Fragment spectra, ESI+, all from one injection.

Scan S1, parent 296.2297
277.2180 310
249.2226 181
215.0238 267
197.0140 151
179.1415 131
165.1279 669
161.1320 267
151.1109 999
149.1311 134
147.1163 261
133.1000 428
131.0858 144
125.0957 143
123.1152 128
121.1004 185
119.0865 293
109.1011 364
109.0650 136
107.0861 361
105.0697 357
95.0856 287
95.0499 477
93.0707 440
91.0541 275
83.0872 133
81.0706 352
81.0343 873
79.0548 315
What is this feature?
A weak lead: FA 18:3;O, C18H30O3, [M+H]+. What was isolated is the M+1 isotope of that ion. (p = 0.65). Retention time: 410 s.

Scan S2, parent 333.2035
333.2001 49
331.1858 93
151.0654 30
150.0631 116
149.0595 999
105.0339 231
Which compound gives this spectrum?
Ion formula probably C20H29O4+. Possibly formed in the source. (p = 0.70). Retention time: 384 s.

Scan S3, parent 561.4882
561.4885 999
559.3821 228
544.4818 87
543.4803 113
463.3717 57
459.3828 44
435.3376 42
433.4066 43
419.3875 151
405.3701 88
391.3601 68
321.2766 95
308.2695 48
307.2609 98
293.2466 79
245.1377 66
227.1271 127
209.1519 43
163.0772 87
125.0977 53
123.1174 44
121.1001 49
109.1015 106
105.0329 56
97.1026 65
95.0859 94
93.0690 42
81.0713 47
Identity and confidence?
Neutral losses: H2O to 543.4803. Ion formula probably C36H65O4+. A better scan would help confirm this. (p = 0.89). Retention time: 406 s.

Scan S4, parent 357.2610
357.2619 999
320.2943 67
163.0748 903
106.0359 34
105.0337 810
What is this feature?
Candidate ion formulas, none certain: C20H37O5+, score 0.43. Retention time: 396 s.

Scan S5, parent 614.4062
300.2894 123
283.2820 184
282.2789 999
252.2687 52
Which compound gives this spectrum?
Candidate ion formulas, none certain: C36H56NO7+, score 0.41. Retention time: 378 s.

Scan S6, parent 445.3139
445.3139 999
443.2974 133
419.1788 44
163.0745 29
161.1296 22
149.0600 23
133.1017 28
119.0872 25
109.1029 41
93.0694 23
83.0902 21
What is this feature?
Fragments with one fitting formula: 133.1017 C10H13+, 93.0694 C7H9+. Retention time: 399 s.

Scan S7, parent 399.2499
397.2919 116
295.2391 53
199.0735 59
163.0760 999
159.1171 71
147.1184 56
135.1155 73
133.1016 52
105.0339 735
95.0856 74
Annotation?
Tentatively Tri(butoxyethyl)phosphate, CCCCOCCOP(=O)(OCCOCCCC)OCCOCCCC (C18H39O7P, [M+H]+). A better scan would help confirm this. (p = 0.69). Retention time: 412 s.
Candidates for C18H39O7P [M+H]+, with the chance of each: Tri(butoxyethyl)phosphate, CCCCOCCOP(=O)(OCCOCCCC)OCCOCCCC: 0.74; tris[1-(2-methylpropoxy)ethyl] phosphate, CC(C)COC(C)OP(=O)(OC(C)OCC(C)C)OC(C)OCC(C)C: 0.03; tris[2-(2-methylpropoxy)ethyl] phosphate, CC(C)COCCOP(=O)(OCCOCC(C)C)OCCOCC(C)C: 0.03; other: 0.20

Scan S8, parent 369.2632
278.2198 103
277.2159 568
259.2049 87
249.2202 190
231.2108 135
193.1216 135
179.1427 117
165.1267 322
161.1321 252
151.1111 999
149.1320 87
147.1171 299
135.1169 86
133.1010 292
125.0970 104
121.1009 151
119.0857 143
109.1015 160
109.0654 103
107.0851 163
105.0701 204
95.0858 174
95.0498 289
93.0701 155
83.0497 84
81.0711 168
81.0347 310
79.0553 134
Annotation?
Assigned ions: 277.2159 C18H29O2+, 165.1267 C11H17O+, 151.1111 C10H15O+. Likely the lipid MG 18:3;O (C21H36O5, [M+H]+). (p = 0.73). Retention time: 385 s.

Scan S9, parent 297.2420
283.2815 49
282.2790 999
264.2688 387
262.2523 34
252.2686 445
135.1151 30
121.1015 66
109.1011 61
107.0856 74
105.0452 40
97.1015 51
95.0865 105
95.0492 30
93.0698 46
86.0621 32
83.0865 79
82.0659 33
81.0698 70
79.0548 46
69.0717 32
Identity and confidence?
Ion formula probably C18H33O3+. A better scan would help confirm this. Some main peaks are unassigned, so the spectrum may be mixed. Retention time: 379 s.

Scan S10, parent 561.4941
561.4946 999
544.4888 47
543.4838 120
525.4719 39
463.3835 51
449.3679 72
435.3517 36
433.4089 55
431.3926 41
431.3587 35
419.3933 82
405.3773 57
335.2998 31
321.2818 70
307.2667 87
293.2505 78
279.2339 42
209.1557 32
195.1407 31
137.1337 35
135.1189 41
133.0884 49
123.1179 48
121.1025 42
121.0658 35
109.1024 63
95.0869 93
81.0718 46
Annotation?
Neutral losses: H2O to 543.4838, 2 H2O to 525.4719. Fragments with one fitting formula: 121.0658 C8H9O+. Retention time: 414 s.

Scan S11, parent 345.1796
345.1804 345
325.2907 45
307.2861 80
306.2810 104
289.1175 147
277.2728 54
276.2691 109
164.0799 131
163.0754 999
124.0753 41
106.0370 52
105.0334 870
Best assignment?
Neutral losses: C4H8 to 289.1175. Likely formula C15H31O5P ([M+Na]+, ion C15H31NaO5P+). A better scan would help confirm this. (p = 0.73). Retention time: 389 s.
Candidates for C15H31O5P [M+Na]+, with the chance of each: butyl 3-dibutoxyphosphorylpropanoate, CCCCOC(=O)CCP(=O)(OCCCC)OCCCC: 0.33; butyl 2-dibutoxyphosphorylpropanoate, CCCCOC(=O)C(C)P(=O)(OCCCC)OCCCC: 0.05; other: 0.62

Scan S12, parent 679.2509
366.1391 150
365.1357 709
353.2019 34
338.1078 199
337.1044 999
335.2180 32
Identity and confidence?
Ion formula probably C38H40NaO10+. This ion alone may not settle the call. (p = 0.50). Retention time: 395 s.

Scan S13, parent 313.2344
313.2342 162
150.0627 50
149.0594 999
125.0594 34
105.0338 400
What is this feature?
Candidate ion formulas, none certain: C16H34NaO4+, score 0.12. Retention time: 394 s.

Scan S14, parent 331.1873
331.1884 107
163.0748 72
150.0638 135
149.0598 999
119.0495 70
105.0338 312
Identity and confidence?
Main product ions: 163.0748 C10H11O2+, 149.0598 C9H9O2+, 119.0495 C8H7O+, 105.0338 C7H5O+. Tentatively 2-(2-heptoxyethoxy)ethyl benzoate, CCCCCCCOCCOCCOC(=O)c1ccccc1 (C18H28O4, [M+Na]+). (p = 0.58). Retention time: 386 s.
Candidates for C18H28O4 [M+Na]+, with the chance of each: 2-(2-heptoxyethoxy)ethyl benzoate, CCCCCCCOCCOCCOC(=O)c1ccccc1: 0.58; other: 0.42

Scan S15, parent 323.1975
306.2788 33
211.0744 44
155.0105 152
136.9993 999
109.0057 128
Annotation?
Peaks explained: 155.0105 C3H8O5P+, 136.9993 C3H6O4P+, 109.0057 C2H6O3P+. Likely butyl 3-dibutoxyphosphorylpropanoate, CCCCOC(=O)CCP(=O)(OCCCC)OCCCC (C15H31O5P, [M+H]+). Class: Organic phosphonic acids and derivatives. (p = 0.72). Retention time: 389 s.
Candidates for C15H31O5P [M+H]+, with the chance of each: butyl 3-dibutoxyphosphorylpropanoate, CCCCOC(=O)CCP(=O)(OCCCC)OCCCC: 0.72; other: 0.28

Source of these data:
Organism: Homo sapiens
MS platform: maXis
Preparation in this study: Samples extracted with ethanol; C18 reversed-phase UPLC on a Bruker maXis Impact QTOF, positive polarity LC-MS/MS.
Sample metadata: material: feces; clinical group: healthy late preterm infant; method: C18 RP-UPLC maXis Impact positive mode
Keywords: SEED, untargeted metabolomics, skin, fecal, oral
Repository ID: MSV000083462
